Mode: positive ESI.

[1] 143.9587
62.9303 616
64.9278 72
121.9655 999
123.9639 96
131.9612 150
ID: Reads as inorganic or metal-containing ion. (p = 0.80). Retention 12.0 min.

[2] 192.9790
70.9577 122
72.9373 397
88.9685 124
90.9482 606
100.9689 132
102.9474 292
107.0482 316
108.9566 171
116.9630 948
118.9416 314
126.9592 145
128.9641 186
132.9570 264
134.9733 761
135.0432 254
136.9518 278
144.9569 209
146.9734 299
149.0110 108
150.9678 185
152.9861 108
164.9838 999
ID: Reads as inorganic or metal-containing ion. (p = 0.80). Retention 12.4 min.

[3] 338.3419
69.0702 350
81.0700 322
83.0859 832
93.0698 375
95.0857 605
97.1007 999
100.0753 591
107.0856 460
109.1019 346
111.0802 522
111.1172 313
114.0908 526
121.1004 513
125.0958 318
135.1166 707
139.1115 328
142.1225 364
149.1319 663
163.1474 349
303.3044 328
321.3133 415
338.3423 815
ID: Mass differences fit H2O + NH3 to 303.3044. Ion C22H44NO+, likely [M+H]+ of C22H43NO; structure open. Class: Fatty Acyls. (p = 0.97). Retention 9.2 min.

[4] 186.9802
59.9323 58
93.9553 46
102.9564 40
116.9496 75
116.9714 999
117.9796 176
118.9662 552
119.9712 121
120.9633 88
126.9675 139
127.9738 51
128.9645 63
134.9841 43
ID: Reads as inorganic or metal-containing ion. (p = 0.80). Retention 10.5 min.

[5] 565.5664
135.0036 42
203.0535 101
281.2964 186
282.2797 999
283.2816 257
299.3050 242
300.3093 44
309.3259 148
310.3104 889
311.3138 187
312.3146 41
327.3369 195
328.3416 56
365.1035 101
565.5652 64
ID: Likely N-[2-(hexadecanoylamino)ethyl]octadecanamide, CCCCCCCCCCCCCCCCCC(=O)NCCNC(=O)CCCCCCCCCCCCCCC or a close isomer (C36H72N2O2, [M+H]+). Class: Fatty Acyls. (p = 0.73). Retention 9.9 min.
Candidates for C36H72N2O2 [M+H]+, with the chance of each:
N-[2-(hexadecanoylamino)ethyl]octadecanamide, CCCCCCCCCCCCCCCCCC(=O)NCCNC(=O)CCCCCCCCCCCCCCC, p=0.73
other, p=0.27

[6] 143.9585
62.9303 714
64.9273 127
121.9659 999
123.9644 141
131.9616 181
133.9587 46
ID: Reads as inorganic or metal-containing ion. (p = 0.80). Retention 11.6 min.

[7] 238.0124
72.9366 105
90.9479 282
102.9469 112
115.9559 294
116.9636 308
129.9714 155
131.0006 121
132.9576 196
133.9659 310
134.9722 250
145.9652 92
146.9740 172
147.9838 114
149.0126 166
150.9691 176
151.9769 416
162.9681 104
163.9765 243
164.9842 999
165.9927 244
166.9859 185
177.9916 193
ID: Reads as inorganic or metal-containing ion. (p = 0.80). Retention 12.5 min.

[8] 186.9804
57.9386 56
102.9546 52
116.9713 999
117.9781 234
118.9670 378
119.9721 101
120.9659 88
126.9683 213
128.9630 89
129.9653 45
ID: Reads as inorganic or metal-containing ion. (p = 0.80). Retention 10.2 min.

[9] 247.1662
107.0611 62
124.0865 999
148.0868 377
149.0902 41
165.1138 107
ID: Best ion formula, uncertain: C12H19N6+. (p = 0.74). Retention 12.2 min.

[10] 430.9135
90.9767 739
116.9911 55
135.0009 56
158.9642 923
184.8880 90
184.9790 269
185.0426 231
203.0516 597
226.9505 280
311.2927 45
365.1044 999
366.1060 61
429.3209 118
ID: Reads as salt cluster ion (C6O6F9Na4+). (p = 0.81). Retention 12.1 min.

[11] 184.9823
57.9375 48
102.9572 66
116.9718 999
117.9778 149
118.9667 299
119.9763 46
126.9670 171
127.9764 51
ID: Reads as inorganic or metal-containing ion. (p = 0.80). Retention 11.0 min.

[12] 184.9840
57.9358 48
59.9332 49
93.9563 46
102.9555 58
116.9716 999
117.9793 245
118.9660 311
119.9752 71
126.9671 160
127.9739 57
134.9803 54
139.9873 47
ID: Reads as inorganic or metal-containing ion. (p = 0.80). Retention 10.5 min.

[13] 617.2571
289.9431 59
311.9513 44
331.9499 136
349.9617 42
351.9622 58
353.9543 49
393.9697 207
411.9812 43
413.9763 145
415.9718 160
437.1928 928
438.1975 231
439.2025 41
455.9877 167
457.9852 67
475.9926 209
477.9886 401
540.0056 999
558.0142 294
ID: Mass differences fit C6H12O6 to 437.1928. Best ion formula, uncertain: C30H42NaO12+. A better scan would help confirm this. Some main peaks are unassigned, so the spectrum may be mixed. Retention 5.8 min.

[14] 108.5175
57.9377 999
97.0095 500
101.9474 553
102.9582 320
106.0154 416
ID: Reads as inorganic or metal-containing ion. A better scan would help confirm this. (p = 0.78). Retention 12.2 min.

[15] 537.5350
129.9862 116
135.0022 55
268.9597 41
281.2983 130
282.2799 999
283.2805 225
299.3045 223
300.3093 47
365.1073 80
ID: The ion is C34H69N2O2+. A better scan would help confirm this. Retention 11.5 min.

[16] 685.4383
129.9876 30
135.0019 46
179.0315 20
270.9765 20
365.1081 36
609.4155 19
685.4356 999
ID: Best ion formula, uncertain: C42H63NaO4P+. This ion alone may not settle the call. Retention 11.4 min.

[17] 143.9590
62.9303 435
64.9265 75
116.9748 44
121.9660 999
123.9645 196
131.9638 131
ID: Reads as inorganic or metal-containing ion. (p = 0.80). Retention 11.1 min.

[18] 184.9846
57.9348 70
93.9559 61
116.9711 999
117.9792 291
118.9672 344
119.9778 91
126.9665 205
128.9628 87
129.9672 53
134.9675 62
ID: Reads as inorganic or metal-containing ion. (p = 0.80). Retention 10.0 min.

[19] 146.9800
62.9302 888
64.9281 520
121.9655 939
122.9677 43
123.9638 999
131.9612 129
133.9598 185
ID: Reads as inorganic or metal-containing ion. (p = 0.80). Retention 12.2 min.

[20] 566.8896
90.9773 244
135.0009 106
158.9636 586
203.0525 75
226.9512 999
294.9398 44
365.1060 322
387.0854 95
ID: Reads as inorganic or metal-containing ion. A better scan would help confirm this. (p = 0.64). Retention 12.1 min.

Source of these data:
Sample origin: Malus domestica
MS platform: maXis
Preparation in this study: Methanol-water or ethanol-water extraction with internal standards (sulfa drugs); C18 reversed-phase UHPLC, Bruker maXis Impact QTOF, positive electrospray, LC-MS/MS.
Strain: Ribston Pippin
Material: apple cider
